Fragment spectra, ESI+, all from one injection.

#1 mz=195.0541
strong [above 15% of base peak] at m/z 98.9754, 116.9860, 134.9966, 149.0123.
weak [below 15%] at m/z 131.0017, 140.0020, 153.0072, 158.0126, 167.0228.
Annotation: Probably not a sample metabolite as such: calcium adduct ion, CaC5H15O5+.

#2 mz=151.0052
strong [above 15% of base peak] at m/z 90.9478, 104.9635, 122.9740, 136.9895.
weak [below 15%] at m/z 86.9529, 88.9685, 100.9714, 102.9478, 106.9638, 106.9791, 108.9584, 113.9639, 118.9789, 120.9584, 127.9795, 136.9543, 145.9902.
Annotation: Reads as inorganic or metal-containing ion.

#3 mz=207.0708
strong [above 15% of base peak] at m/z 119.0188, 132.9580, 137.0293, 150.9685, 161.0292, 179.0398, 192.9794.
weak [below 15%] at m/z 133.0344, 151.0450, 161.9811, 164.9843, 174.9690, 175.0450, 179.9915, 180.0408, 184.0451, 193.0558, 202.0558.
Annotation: Losses from the precursor: C2H4 to 179.0398, C2H6O to 161.0292. No confident formula. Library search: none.

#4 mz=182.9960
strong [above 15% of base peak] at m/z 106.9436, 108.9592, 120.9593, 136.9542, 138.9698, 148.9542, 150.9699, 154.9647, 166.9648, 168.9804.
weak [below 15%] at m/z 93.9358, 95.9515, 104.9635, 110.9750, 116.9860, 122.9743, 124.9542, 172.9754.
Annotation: Reads as inorganic or metal-containing ion.

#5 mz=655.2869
strong [above 15% of base peak] at m/z 192.0656 [C10H10NO3+], 195.0655 [C10H11O4+].
weak [below 15%] at m/z 108.0809, 109.0651, 120.0808 [C8H10N+], 139.0754 [C8H11O2+], 144.0810 [C10H10N+], 152.0467, 162.0551 [C9H8NO2+], 167.0704, 172.0758, 185.0811, 190.0867 [C11H12NO2+], 196.0687, 204.1022 [C12H14NO2+], 206.1177 [C12H16NO2+], 236.1283 [C13H18NO3+], 238.1442 [C13H20NO3+].
Annotation: Tentative composition C35H39N6O7+. Likely class: Benzene and substituted derivatives.
Structure candidates for C35H38N6O7 [M+H]+, most likely first: COc1cc(C(=O)N(Cc2ccccc2)Nc2nnc(-c3cc(OC)c(OC)c(OC)c3)n2NCc2ccccc2)cc(OC)c1OC: 0.16; none of these: 0.84

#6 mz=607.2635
strong [above 15% of base peak] at m/z 395.1956 [C23H27N2O4+], 607.2637 [C33H39N2O9+ precursor].
weak [below 15%] at m/z 195.0650 [C10H11O4+], 363.1691 [C22H23N2O3+], 396.1988, 575.2379.
Annotation: C33H39N2O9+; most likely C33H38N2O9 as [M+H]+. No structure assigned.
Structure candidates for C33H38N2O9 [M+H]+, most likely first: COC(=O)C1C2CC3c4[nH]c5cc(OC)ccc5c4CCN3CC2=CC(OC(=O)c2cc(OC)c(OC)c(OC)c2)C1OC: 0.22; COC(=O)C1=C2Nc3cc(OC)c(OC)cc3C23CCN2CC=CC(C(C)OC(=O)c4cc(OC)c(OC)c(OC)c4)(C1)C23 (in silico): 0.06; none of these: 0.72

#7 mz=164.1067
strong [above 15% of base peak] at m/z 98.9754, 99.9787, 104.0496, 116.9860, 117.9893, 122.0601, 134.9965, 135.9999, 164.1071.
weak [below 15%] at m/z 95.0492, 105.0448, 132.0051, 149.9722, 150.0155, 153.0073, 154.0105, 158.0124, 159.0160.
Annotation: Tentative composition C10H14NO+. Some main peaks are unassigned, so the spectrum may be mixed.

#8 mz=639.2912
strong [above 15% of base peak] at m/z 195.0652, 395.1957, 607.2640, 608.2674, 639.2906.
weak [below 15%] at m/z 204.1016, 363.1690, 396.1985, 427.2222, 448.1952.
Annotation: Losses from the precursor: CH4O to 607.2640. Candidate ion formulas, none certain: C34H43N2O10+ (89% of fragment height). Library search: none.

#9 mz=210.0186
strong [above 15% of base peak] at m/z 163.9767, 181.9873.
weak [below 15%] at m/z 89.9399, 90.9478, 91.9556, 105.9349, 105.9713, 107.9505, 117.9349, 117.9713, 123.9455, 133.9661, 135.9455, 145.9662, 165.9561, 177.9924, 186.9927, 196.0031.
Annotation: Reads as inorganic or metal-containing ion.

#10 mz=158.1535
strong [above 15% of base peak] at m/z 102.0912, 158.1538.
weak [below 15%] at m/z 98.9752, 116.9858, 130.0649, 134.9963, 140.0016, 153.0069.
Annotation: C9H20NO+; most likely C9H19NO as [M+H]+. No structure assigned.

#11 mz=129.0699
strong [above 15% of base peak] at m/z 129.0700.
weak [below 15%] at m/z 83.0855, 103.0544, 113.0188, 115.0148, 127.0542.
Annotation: Tentative composition C10H9+.

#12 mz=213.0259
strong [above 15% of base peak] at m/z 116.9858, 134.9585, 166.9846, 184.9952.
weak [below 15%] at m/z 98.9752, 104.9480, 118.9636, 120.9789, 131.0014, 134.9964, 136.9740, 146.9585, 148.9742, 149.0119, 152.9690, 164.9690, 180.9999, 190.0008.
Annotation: Reads as inorganic or metal-containing ion.

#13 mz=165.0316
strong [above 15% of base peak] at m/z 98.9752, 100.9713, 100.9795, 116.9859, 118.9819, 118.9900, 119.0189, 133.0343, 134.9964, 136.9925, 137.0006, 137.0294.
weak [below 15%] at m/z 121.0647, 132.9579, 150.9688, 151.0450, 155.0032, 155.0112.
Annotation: Losses from the precursor: C2H4 to 137.0006, C2H6O to 118.9900. No confident formula. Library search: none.

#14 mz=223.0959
strong [above 15% of base peak] at m/z 98.9752, 116.9858, 177.0069, 181.0857 [C10H13O3+].
weak [below 15%] at m/z 134.9963, 158.9963, 195.0175.
Annotation: C12H15O4+; most likely C12H14O4 as [M+H]+. No structure assigned.

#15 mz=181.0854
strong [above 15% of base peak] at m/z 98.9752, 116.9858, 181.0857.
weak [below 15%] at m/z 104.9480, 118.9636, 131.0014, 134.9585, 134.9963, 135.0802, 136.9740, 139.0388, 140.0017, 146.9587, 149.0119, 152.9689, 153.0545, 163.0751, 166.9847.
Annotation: Tentative composition C10H13O3+. Possibly formed in the source.

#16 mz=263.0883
strong [above 15% of base peak] at m/z 263.0886 [C12H16NaO5+ precursor].
weak [below 15%] at m/z 87.0032, 88.9436, 104.9922, 245.0780 [C12H14NaO4+].
Annotation: Tentative composition C12H16NaO5+.

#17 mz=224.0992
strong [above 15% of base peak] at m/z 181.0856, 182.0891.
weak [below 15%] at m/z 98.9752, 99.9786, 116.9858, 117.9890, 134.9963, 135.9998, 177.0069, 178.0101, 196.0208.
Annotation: Tentative composition C12H15O4+. What was isolated is the M+1 isotope of that ion.

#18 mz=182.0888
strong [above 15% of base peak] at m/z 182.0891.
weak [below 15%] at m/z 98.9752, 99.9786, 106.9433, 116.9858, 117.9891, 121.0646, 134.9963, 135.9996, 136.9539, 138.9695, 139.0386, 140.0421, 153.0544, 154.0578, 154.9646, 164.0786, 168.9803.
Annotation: Losses from the precursor: H2O to 164.0786, C2H4 to 154.0578, C3H6 to 140.0421. No confident formula. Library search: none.

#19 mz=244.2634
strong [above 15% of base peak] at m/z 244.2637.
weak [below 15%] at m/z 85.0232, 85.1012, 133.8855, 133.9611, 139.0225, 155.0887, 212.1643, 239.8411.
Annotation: Tentative composition C15H34NO+.

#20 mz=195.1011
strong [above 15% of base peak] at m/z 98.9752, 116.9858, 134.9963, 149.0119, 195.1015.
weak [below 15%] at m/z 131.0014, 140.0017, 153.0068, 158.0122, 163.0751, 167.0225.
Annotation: Composition C11H15O3+; not identified further. Possibly formed in the source. Some main peaks are unassigned, so the spectrum may be mixed.

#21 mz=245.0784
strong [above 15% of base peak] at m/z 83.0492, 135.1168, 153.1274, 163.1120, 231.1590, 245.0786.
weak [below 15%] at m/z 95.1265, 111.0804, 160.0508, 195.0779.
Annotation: Fragments with one fitting formula: 111.0804 C7H11O+, 83.0492 C5H7O+. No confident formula. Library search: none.

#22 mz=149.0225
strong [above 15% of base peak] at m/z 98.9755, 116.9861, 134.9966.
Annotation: Reads as inorganic or metal-containing ion.

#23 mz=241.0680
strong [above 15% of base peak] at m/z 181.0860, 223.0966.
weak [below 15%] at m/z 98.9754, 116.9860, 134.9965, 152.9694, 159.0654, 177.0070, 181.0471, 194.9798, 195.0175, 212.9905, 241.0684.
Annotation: Tentative composition C9H14NaO6+. The call may need more than this one scan. Some main peaks are unassigned, so the spectrum may be mixed.

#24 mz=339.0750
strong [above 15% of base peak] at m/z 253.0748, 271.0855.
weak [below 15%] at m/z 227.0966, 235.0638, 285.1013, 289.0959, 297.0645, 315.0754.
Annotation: Losses from the precursor: C3H2O3 to 253.0748. Candidate ion formulas, none certain: C12H21O7P2+ (83% of fragment height); C13H15N4O5S+ (83% of fragment height). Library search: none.

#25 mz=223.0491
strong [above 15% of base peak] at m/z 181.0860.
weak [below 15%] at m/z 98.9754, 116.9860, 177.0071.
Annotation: Probably not a sample metabolite as such: calcium adduct ion, CaC6H15O6+.
